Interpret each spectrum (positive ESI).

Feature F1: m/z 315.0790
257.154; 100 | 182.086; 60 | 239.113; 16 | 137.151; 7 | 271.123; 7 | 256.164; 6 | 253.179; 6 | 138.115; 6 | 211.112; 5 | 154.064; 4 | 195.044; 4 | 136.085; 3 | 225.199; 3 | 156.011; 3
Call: Tentative composition C10H16N2NaO8+. This scan alone may not settle the call. Much of the strong signal is not assigned to this ion. RT = 4.1 min

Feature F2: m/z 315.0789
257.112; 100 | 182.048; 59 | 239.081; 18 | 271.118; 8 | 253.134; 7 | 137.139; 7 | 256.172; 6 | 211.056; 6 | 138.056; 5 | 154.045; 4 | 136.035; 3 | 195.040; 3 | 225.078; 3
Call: Tentative composition C10H16N2NaO8+. This scan alone may not settle the call. Much of the strong signal is not assigned to this ion. RT = 4.0 min

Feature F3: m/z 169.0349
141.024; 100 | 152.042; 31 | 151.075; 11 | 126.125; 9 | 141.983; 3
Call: Tentative composition C5H5N4O3+. This scan alone may not settle the call. Much of the strong signal is not assigned to this ion. RT = 4.0 min

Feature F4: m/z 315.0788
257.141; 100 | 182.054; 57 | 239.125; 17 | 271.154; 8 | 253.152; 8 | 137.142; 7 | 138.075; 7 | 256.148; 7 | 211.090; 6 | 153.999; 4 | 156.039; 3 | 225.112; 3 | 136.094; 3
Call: Composition C10H16N2NaO8+; not identified further. This scan alone may not settle the call. Much of the strong signal is not assigned to this ion. RT = 3.9 min

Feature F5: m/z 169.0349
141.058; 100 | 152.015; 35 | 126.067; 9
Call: Tentative composition C5H5N4O3+. This scan alone may not settle the call. Much of the strong signal is not assigned to this ion. RT = 4.0 min

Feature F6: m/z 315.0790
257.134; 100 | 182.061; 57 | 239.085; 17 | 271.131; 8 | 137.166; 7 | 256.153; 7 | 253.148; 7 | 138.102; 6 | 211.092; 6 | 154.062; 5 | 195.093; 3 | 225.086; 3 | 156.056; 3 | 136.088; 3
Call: Tentative composition C10H16N2NaO8+. This scan alone may not settle the call. Much of the strong signal is not assigned to this ion. RT = 4.0 min

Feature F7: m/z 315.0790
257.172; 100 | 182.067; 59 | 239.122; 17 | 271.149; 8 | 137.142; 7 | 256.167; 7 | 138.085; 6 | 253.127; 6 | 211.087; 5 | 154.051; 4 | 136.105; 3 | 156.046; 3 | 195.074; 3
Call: Tentative composition C10H16N2NaO8+. This scan alone may not settle the call. Much of the strong signal is not assigned to this ion. RT = 4.1 min

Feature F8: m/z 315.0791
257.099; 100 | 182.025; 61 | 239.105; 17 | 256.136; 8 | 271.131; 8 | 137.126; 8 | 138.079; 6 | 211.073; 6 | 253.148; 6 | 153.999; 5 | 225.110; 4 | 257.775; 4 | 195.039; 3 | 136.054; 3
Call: Tentative composition C10H16N2NaO8+. This scan alone may not settle the call. Much of the strong signal is not assigned to this ion. RT = 4.1 min

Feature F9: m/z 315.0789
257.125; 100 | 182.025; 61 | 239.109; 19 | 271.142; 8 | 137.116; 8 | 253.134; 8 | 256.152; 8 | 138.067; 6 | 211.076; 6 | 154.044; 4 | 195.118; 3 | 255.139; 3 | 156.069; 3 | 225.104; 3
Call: Tentative composition C10H16N2NaO8+. This scan alone may not settle the call. Much of the strong signal is not assigned to this ion. RT = 4.1 min

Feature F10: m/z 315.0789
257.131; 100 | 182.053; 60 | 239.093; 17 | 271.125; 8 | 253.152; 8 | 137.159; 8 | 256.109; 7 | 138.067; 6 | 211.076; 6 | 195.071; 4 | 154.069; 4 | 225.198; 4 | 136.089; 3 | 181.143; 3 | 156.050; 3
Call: Tentative composition C10H16N2NaO8+. This scan alone may not settle the call. Much of the strong signal is not assigned to this ion. RT = 4.1 min

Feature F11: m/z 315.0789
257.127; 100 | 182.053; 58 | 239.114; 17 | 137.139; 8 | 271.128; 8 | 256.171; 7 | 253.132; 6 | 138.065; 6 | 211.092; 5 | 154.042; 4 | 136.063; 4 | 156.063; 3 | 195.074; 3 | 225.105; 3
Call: Composition C10H16N2NaO8+; not identified further. This scan alone may not settle the call. Much of the strong signal is not assigned to this ion. RT = 3.9 min

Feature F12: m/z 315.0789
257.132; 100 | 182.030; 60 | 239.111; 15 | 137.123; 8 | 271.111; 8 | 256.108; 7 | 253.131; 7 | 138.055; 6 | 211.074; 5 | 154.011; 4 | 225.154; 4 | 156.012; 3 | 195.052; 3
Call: Composition C10H16N2NaO8+; not identified further. This scan alone may not settle the call. Much of the strong signal is not assigned to this ion. RT = 4.0 min

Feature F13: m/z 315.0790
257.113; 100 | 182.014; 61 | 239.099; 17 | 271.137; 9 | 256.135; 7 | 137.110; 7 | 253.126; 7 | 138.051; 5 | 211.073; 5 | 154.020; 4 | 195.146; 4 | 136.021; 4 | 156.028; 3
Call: Tentative composition C10H16N2NaO8+. This scan alone may not settle the call. Much of the strong signal is not assigned to this ion. RT = 4.0 min

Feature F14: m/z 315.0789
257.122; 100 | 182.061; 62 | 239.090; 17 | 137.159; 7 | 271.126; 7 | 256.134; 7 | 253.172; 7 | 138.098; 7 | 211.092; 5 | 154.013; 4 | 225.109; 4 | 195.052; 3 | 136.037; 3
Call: Tentative composition C10H16N2NaO8+. This scan alone may not settle the call. Much of the strong signal is not assigned to this ion. RT = 4.0 min

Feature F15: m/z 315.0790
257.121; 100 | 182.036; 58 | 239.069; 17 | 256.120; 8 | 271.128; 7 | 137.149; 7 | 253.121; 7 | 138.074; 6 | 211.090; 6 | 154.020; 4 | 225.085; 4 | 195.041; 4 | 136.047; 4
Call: Tentative composition C10H16N2NaO8+. This scan alone may not settle the call. Much of the strong signal is not assigned to this ion. RT = 4.0 min

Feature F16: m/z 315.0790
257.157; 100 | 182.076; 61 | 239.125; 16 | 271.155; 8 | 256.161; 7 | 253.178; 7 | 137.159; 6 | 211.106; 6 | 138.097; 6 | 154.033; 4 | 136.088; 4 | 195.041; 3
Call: Composition C10H16N2NaO8+; not identified further. This scan alone may not settle the call. Much of the strong signal is not assigned to this ion. RT = 4.0 min

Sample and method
Organism or sample type: Homo sapiens
MS platform: LTQ Orbitrap Velos (Thermo Scientific)
Preparation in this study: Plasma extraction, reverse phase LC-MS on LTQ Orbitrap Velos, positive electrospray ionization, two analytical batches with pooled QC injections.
Material: maternal plasma
Project: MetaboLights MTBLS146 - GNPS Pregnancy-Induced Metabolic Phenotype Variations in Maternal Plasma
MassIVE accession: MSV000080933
